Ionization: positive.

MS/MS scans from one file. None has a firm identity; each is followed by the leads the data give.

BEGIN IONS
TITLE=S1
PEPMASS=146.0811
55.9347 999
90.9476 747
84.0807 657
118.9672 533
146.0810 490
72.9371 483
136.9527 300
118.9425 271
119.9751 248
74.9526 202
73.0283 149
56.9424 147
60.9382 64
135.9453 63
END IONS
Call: Best ion formula, uncertain: C6H12NO3+. Some main peaks are unassigned, so the spectrum may be mixed.

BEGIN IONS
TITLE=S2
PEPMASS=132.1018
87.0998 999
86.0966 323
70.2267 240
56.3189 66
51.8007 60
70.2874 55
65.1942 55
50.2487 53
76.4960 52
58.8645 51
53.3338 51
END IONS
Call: The ion is C6H14NO2+. Some main peaks are unassigned, so the spectrum may be mixed.

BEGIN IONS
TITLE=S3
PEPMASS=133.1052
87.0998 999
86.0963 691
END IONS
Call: Precursor loses CH2O2 to 87.0998. No confident formula. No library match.

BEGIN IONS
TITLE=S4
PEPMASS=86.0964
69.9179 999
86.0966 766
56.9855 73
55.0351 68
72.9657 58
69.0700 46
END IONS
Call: Best ion formula, uncertain: C5H12N+.

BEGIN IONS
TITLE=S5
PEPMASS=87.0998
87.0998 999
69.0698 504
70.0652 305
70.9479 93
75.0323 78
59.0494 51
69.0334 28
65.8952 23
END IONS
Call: No confident formula. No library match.

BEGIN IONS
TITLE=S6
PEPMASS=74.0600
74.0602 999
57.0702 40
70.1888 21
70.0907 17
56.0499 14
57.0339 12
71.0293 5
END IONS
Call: Likely formula C3H7NO ([M+H]+, ion C3H8NO+).

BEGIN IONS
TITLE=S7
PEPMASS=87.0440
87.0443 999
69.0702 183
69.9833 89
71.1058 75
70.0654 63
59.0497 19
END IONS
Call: Precursor loses CO to 59.0497. Fragments with one fitting formula: 59.0497 C3H7O+. No confident formula. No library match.

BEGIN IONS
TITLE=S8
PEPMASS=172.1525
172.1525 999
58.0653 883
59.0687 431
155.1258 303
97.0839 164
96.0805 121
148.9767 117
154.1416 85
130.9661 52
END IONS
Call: Precursor loses NH3 to 155.1258. No confident formula. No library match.

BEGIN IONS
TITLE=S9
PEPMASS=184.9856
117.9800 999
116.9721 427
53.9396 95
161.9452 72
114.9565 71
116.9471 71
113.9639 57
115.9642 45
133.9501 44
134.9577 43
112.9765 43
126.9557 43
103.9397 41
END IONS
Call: Reads as inorganic or metal-containing ion. (p = 0.65)

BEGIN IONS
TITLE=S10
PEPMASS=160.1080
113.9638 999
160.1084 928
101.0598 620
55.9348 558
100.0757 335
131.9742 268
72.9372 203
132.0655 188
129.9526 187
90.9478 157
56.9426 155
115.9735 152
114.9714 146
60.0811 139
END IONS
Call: Likely formula C6H13N3O2 ([M+H]+, ion C6H14N3O2+). Some main peaks are unassigned, so the spectrum may be mixed.

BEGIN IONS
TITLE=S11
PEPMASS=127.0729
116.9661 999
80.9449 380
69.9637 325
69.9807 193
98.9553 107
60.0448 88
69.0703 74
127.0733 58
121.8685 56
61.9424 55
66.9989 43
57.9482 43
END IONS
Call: Fragments with one fitting formula: 60.0448 C2H6NO+. No confident formula. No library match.

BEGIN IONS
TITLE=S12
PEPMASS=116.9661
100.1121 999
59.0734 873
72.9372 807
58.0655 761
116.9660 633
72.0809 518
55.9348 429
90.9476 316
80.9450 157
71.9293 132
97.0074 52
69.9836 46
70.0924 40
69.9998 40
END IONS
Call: Precursor loses 2 H2O to 80.9450. No confident formula. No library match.

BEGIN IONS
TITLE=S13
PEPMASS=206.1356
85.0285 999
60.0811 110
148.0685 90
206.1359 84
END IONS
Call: No confident formula. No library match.

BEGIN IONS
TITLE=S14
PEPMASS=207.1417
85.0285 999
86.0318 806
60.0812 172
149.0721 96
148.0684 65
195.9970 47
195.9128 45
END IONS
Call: No confident formula. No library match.

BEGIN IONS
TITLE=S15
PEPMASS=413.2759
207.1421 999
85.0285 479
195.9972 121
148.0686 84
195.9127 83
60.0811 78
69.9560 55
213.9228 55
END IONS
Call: Possibly a dimer of the ion at 207.1421. Fragments with one fitting formula: 85.0285 C4H5O2+, 60.0811 C3H10N+. Often a marker: 85.0285 (the acylcarnitine marker); isomers are possible. No confident formula. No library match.

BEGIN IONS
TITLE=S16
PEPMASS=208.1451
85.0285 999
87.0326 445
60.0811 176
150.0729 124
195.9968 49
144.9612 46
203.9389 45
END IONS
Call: Fragments with one fitting formula: 60.0811 C3H10N+. No confident formula. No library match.

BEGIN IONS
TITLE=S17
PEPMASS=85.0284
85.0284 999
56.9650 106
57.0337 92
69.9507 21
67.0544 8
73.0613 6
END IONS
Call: Best ion formula, uncertain: C4H5O2+. This spectrum alone may not be enough to confirm it.

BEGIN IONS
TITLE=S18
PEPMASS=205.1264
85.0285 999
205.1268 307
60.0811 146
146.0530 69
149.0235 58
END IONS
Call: No confident formula. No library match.

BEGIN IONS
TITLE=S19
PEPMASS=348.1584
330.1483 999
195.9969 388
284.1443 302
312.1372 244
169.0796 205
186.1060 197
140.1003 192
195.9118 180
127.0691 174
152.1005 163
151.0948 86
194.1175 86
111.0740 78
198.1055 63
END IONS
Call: Precursor loses H2O to 330.1483, 2 H2O to 312.1372, C6H10O5 to 186.1060. No confident formula. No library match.

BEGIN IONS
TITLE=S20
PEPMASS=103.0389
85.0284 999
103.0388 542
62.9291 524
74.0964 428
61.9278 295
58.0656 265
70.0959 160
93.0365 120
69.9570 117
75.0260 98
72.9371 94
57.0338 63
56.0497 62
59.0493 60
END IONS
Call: Likely formula C4H6O3 ([M+H]+, ion C4H7O3+).

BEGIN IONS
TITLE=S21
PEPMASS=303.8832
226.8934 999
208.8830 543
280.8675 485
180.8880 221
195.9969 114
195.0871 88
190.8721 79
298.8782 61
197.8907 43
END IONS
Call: Reads as inorganic or metal-containing ion. (p = 0.80)

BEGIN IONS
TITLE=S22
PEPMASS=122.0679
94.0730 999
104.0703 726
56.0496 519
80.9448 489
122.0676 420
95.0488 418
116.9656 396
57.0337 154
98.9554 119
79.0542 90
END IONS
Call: Precursor loses CO to 94.0730. Fragments with one fitting formula: 56.0496 C3H6N+. No confident formula. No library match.

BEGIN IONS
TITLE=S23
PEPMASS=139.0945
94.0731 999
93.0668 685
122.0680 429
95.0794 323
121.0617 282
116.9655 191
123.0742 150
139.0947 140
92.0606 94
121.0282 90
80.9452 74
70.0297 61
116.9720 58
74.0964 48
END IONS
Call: Precursor loses NH3 to 122.0680, CH3NO to 94.0731. No confident formula. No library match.

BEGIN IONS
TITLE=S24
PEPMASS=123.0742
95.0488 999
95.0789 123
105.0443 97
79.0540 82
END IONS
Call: Precursor loses CO to 95.0789. No confident formula. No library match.

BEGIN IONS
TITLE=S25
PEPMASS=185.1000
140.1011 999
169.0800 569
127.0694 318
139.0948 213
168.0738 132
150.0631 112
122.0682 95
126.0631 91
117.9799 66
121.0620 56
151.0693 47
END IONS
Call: Precursor loses NH3 to 168.0738, H2O + NH3 to 150.0631, CH2O2 to 139.0948. No confident formula. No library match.

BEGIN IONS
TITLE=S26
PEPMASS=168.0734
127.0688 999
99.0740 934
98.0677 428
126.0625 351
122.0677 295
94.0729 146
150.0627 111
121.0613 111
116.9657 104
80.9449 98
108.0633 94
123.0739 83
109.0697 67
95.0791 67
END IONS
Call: Precursor loses H2O to 150.0627, C2H2O to 126.0625, CH2O2 to 122.0677, C2H2O3 to 94.0729. No confident formula. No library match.

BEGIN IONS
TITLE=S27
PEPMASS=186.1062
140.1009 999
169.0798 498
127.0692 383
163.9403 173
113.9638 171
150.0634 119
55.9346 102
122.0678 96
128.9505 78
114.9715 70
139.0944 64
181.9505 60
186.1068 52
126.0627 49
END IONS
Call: Precursor loses NH3 to 169.0798, CH2O2 to 140.1009. No confident formula. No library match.

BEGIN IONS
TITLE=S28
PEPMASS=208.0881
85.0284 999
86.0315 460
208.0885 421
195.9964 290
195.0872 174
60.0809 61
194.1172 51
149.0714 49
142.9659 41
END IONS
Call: No confident formula. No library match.

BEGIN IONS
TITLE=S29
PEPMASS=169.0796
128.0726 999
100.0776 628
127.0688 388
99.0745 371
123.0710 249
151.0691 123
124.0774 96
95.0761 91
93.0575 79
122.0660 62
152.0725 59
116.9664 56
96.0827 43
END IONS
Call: Precursor loses H2O to 151.0691, C2H2O to 127.0688. No confident formula. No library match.
